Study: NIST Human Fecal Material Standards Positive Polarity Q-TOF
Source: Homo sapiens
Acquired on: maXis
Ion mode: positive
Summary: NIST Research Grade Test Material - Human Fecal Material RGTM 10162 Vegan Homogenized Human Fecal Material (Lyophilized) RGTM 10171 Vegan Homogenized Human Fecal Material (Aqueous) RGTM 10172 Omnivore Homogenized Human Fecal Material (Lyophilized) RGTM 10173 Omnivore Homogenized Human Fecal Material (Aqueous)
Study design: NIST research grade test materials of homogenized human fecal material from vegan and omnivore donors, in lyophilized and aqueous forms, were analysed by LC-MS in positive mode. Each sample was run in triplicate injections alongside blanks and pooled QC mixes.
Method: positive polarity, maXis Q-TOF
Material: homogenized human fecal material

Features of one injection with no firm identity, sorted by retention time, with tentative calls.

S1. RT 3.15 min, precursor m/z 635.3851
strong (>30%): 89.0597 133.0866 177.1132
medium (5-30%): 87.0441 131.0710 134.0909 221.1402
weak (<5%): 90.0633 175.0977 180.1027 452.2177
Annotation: Likely HO-PEG14-OH, OCCOCCOCCOCCOCCOCCOCCOCCOCCOCCOCCOCCOCCOCCO (C28H58O15, [M+H]+). Confidence 0.80.
Ranked candidates for C28H58O15 [M+H]+: HO-PEG14-OH, OCCOCCOCCOCCOCCOCCOCCOCCOCCOCCOCCOCCOCCOCCO (0.80); none of these (0.20)
Assigned peaks: 221.1402 C10H21O5+ (*CCOCCOCCOCCOCCO); 177.1132 C8H17O4+ (*CCOCCOCCOCCO); 175.0977 C8H15O4+; 133.0866 C6H13O3+ (*CCOCCOCCO); 131.0710 C6H11O3+; 89.0597 C4H9O2+ (*CCOCCO); 87.0441 C4H7O2+

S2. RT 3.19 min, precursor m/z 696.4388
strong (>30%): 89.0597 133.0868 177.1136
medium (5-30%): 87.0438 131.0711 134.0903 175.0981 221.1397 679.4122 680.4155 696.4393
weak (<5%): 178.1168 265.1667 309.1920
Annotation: Likely HO-PEG15-OH, OCCOCCOCCOCCOCCOCCOCCOCCOCCOCCOCCOCCOCCOCCOCCO (C30H62O16, [M+NH4]+). Confidence 0.76.
Ranked candidates for C30H62O16 [M+NH4]+: HO-PEG15-OH, OCCOCCOCCOCCOCCOCCOCCOCCOCCOCCOCCOCCOCCOCCOCCO (0.76); none of these (0.24)
Assigned peaks: 696.4393 precursor; 679.4122 C30H63O16+ (loss of NH3); 265.1667 C12H25O6+ (*CCOCCOCCOCCOCCOCCO); 221.1397 C10H21O5+ (*CCOCCOCCOCCOCCO); 177.1136 C8H17O4+ (*CCOCCOCCOCCO); 175.0981 C8H15O4+; 133.0868 C6H13O3+ (*CCOCCOCCO); 131.0711 C6H11O3+; 89.0597 C4H9O2+ (*CCOCCO); 87.0438 C4H7O2+

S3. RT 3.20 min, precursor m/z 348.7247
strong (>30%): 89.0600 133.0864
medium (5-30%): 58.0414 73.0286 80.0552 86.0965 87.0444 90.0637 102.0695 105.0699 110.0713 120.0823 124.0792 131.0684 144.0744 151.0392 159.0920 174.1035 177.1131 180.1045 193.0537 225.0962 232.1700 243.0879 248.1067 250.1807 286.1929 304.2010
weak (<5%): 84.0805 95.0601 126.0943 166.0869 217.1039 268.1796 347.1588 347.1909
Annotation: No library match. Formula: undetermined. Low-mass fragments fit 120.0823 C8H10N+, 89.0600 C4H9O2+, 87.0444 C4H7O2+, 86.0965 C5H12N+, 73.0286 C3H5O2+. Often a marker: 120.0823 (phenylalanine immonium), 89.0600 (polyethylene glycol unit); isomers are possible.

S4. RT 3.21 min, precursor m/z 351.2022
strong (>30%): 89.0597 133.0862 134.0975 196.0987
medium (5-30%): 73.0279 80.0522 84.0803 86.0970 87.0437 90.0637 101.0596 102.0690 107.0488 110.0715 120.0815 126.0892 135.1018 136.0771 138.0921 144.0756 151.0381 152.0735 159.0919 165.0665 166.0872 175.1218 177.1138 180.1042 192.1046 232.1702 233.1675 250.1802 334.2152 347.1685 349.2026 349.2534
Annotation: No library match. Formula: undetermined. Low-mass fragments fit 134.0975 C9H12N+, 120.0815 C8H10N+, 89.0597 C4H9O2+, 87.0437 C4H7O2+, 86.0970 C5H12N+, 84.0803 C5H10N+, 73.0279 C3H5O2+. Often a marker: 120.0815 (phenylalanine immonium), 89.0597 (polyethylene glycol unit); isomers are possible.

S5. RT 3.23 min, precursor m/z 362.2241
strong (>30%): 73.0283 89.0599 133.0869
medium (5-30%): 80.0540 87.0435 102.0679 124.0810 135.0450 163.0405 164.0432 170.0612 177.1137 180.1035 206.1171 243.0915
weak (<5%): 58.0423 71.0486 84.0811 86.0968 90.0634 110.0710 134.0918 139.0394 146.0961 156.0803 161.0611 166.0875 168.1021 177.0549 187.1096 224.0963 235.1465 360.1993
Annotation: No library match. Formula: undetermined. Low-mass fragments fit 89.0599 C4H9O2+, 87.0435 C4H7O2+, 73.0283 C3H5O2+. Often a marker: 89.0599 (polyethylene glycol unit); isomers are possible.

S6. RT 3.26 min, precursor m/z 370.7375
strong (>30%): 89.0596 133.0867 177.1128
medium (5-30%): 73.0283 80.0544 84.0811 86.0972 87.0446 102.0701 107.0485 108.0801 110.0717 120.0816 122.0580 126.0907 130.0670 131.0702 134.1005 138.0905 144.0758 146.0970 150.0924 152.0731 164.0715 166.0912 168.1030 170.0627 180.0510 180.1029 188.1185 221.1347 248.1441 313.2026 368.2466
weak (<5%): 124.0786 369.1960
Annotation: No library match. Formula: undetermined. Low-mass fragments fit 146.0970 C10H12N+, 120.0816 C8H10N+, 89.0596 C4H9O2+, 87.0446 C4H7O2+, 86.0972 C5H12N+, 84.0811 C5H10N+, 73.0283 C3H5O2+. Often a marker: 120.0816 (phenylalanine immonium), 89.0596 (polyethylene glycol unit); isomers are possible.

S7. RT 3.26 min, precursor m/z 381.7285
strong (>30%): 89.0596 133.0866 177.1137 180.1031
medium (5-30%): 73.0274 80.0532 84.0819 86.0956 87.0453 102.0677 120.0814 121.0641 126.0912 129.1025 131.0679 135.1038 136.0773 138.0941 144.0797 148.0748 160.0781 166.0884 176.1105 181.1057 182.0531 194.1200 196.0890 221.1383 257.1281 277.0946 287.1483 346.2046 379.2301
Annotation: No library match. Formula: undetermined. Low-mass fragments fit 136.0773 C8H10NO+, 120.0814 C8H10N+, 89.0596 C4H9O2+, 87.0453 C4H7O2+, 86.0956 C5H12N+, 84.0819 C5H10N+, 73.0274 C3H5O2+. Often a marker: 120.0814 (phenylalanine immonium), 89.0596 (polyethylene glycol unit); isomers are possible.

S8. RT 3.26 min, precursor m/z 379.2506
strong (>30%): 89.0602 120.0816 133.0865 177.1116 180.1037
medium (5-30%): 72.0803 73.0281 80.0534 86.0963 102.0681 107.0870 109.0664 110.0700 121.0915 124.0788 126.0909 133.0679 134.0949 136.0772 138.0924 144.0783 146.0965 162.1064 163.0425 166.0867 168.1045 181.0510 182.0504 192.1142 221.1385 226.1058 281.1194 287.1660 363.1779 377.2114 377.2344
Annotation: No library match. Formula: undetermined. Low-mass fragments fit 120.0816 C8H10N+, 109.0664 C7H9O+, 107.0870 C8H11+, 89.0602 C4H9O2+, 86.0963 C5H12N+, 73.0281 C3H5O2+, 72.0803 C4H10N+. Often a marker: 120.0816 (phenylalanine immonium), 89.0602 (polyethylene glycol unit); isomers are possible.

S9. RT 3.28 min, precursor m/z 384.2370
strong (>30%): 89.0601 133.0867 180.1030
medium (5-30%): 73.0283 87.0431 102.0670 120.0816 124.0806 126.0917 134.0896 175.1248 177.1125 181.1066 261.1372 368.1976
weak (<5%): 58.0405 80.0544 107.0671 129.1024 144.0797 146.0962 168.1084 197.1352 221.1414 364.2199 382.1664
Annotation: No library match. Formula: undetermined. Low-mass fragments fit 120.0816 C8H10N+, 89.0601 C4H9O2+, 87.0431 C4H7O2+, 73.0283 C3H5O2+. Often a marker: 89.0601 (polyethylene glycol unit); isomers are possible.

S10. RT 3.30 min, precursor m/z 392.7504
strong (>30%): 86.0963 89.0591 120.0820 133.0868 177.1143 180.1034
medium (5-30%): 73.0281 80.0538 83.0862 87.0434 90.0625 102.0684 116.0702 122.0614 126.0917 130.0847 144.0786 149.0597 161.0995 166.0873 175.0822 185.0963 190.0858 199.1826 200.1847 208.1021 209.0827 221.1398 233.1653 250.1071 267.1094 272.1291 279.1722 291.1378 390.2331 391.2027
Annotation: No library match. Formula: undetermined. Low-mass fragments fit 120.0820 C8H10N+, 116.0702 C5H10NO2+, 89.0591 C4H9O2+, 87.0434 C4H7O2+, 86.0963 C5H12N+, 83.0862 C6H11+, 73.0281 C3H5O2+. Often a marker: 120.0820 (phenylalanine immonium), 89.0591 (polyethylene glycol unit), 86.0963 (leucine or isoleucine immonium); isomers are possible.

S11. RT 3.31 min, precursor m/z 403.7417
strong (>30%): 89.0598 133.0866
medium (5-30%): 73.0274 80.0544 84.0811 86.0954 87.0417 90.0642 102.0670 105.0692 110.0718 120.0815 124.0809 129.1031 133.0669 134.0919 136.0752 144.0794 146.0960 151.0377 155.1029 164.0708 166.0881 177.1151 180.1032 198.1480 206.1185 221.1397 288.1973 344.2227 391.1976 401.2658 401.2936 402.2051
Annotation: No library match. Formula: undetermined. Low-mass fragments fit 120.0815 C8H10N+, 89.0598 C4H9O2+, 86.0954 C5H12N+, 84.0811 C5H10N+, 73.0274 C3H5O2+. Often a marker: 89.0598 (polyethylene glycol unit); isomers are possible.

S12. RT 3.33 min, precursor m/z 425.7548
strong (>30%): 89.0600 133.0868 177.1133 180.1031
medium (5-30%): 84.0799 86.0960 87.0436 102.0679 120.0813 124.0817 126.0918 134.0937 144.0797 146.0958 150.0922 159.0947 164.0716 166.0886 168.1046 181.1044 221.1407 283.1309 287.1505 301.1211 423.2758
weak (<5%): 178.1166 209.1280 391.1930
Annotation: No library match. Formula: undetermined. Low-mass fragments fit 120.0813 C8H10N+, 89.0600 C4H9O2+, 87.0436 C4H7O2+, 86.0960 C5H12N+, 84.0799 C5H10N+. Often a marker: 89.0600 (polyethylene glycol unit); isomers are possible.

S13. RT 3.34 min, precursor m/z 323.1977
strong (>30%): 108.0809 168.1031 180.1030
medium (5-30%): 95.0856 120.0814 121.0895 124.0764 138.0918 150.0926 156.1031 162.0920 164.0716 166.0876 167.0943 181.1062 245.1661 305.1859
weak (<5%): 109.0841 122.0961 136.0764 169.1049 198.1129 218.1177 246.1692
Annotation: Tentative composition C17H27N2O4+. Confidence 0.64.
Assigned peaks: 305.1859 C17H25N2O3+ (loss of H2O); 245.1661 C15H21N2O+ (loss of C2H6O3); 180.1030 C10H14NO2+ (loss of C7H13NO2); 168.1031 C9H14NO2+ (loss of C8H13NO2); 166.0876 C9H12NO2+ (loss of C8H15NO2); 164.0716 C9H10NO2+ (loss of C8H17NO2); 162.0920 C10H12NO+ (loss of C7H15NO3); 156.1031 C8H14NO2+ (loss of C9H13NO2); 150.0926 C9H12NO+ (loss of C8H15NO3); 138.0918 C8H12NO+ (loss of C9H15NO3); 124.0764 C7H10NO+ (loss of C10H17NO3); 122.0961 C8H12N+; 120.0814 C8H10N+; 108.0809 C7H10N+; 95.0856 C7H11+

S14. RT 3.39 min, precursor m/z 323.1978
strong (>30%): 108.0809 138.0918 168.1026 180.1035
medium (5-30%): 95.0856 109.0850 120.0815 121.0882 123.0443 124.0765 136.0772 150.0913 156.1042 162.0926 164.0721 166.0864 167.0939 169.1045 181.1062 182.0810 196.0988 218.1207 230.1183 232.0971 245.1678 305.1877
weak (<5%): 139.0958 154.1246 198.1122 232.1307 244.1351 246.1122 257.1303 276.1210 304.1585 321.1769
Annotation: Tentative composition C17H27N2O4+. Another ion of the same compound would help confirm this. Confidence 0.63.
Assigned peaks: 305.1877 C17H25N2O3+ (loss of H2O); 245.1678 C15H21N2O+ (loss of C2H6O3); 230.1183 C14H16NO2+ (loss of C3H11NO2); 198.1122 C10H16NO3+ (loss of C7H11NO); 196.0988 C10H14NO3+ (loss of C7H13NO); 182.0810 C9H12NO3+ (loss of C8H15NO); 180.1035 C10H14NO2+ (loss of C7H13NO2); 168.1026 C9H14NO2+ (loss of C8H13NO2); 166.0864 C9H12NO2+ (loss of C8H15NO2); 164.0721 C9H10NO2+ (loss of C8H17NO2); 162.0926 C10H12NO+ (loss of C7H15NO3); 150.0913 C9H12NO+ (loss of C8H15NO3); 138.0918 C8H12NO+ (loss of C9H15NO3); 136.0772 C8H10NO+ (loss of C9H17NO3); 124.0765 C7H10NO+ (loss of C10H17NO3); 123.0443 C7H7O2+; 120.0815 C8H10N+; 108.0809 C7H10N+; 95.0856 C7H11+

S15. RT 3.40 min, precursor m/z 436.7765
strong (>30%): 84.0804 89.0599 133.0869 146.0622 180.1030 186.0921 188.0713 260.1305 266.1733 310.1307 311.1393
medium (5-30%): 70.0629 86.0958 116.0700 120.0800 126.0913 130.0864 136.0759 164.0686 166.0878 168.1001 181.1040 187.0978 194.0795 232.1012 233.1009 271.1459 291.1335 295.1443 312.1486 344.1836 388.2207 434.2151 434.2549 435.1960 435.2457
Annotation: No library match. Formula: undetermined. Low-mass fragments fit 116.0700 C5H10NO2+, 89.0599 C4H9O2+, 86.0958 C5H12N+, 84.0804 C5H10N+. Often a marker: 89.0599 (polyethylene glycol unit), 86.0958 (leucine or isoleucine immonium), 84.0804 (lysine or pipecolate immonium); isomers are possible.

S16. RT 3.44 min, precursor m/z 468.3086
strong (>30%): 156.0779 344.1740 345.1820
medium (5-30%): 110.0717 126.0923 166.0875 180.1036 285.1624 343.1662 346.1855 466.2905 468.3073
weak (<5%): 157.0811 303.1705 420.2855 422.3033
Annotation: Tentative composition C24H42N3O6+. This scan alone may not settle the call. Much of the strong signal is not assigned to this ion.
